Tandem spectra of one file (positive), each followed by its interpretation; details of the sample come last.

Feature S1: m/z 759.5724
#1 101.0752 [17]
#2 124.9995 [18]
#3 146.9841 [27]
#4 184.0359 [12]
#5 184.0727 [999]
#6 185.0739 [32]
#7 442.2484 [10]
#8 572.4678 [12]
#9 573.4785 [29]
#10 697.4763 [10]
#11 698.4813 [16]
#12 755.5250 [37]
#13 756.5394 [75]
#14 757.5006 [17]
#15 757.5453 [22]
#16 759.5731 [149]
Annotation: A weak lead: PC 34:2, C42H80NO8P, [M+H]+. The selected precursor is its M+1 isotope peak. Estimated probability 0.50. tR 13.1 min.

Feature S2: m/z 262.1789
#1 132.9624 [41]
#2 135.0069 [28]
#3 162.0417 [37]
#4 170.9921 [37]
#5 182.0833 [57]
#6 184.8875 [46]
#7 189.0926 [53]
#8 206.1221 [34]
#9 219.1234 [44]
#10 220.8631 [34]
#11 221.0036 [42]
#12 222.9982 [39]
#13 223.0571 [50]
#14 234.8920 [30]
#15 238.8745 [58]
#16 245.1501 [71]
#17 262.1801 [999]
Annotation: Ion formula probably C16H24NO2+. A better scan would help confirm this. tR 13.1 min.

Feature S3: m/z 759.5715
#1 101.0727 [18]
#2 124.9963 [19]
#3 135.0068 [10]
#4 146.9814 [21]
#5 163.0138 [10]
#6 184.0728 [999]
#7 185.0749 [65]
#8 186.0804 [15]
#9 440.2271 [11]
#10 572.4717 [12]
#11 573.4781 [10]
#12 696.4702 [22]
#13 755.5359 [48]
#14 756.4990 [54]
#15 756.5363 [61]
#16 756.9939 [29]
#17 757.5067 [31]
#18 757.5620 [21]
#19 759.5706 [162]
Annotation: A weak lead: PC 34:2, C42H80NO8P, [M+H]+. The selected precursor is its M+1 isotope peak. Estimated probability 0.50. tR 13.1 min.

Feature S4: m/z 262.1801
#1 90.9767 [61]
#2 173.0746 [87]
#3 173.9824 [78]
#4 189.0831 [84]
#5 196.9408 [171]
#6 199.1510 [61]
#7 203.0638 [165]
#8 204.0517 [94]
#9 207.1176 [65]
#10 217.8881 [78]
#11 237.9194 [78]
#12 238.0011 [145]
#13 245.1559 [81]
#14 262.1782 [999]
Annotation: Ion formula probably C16H24NO2+. tR 13.1 min.

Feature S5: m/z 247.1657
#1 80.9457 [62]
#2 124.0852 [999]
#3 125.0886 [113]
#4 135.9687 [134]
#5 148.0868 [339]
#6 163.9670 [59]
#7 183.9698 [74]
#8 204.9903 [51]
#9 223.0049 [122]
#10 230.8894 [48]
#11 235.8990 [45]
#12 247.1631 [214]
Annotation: Ion formula probably C12H19N6+. A better scan would help confirm this. Much of the strong signal is not assigned to this ion. tR 13.1 min.

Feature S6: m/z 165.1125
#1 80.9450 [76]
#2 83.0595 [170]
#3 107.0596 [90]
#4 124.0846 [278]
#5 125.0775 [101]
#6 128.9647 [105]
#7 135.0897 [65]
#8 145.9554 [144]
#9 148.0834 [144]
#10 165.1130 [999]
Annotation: Ion formula probably C8H13N4+. A better scan would help confirm this. tR 13.1 min.

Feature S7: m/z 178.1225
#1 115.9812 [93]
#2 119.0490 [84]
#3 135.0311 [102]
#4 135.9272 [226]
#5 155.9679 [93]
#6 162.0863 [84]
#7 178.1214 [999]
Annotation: Ion formula probably C11H16NO+. tR 13.2 min.

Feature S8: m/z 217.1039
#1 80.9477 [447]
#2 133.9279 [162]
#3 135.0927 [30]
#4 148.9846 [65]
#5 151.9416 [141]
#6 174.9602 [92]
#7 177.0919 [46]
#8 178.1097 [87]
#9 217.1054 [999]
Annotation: Likely inorganic or metal-containing ion. A better scan would help confirm this. Estimated probability 0.75. tR 13.2 min.

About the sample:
Sample origin: Mus musculus
Acquired on: Bruker impact HD (Q-TOF)
Study design: Untargeted metabolomics of maternal and fetal samples from mice at embryonic day 15.5 in a maternal immune stimulation (MIA) pregnancy model.
Time: embryonic day 15.5
Title: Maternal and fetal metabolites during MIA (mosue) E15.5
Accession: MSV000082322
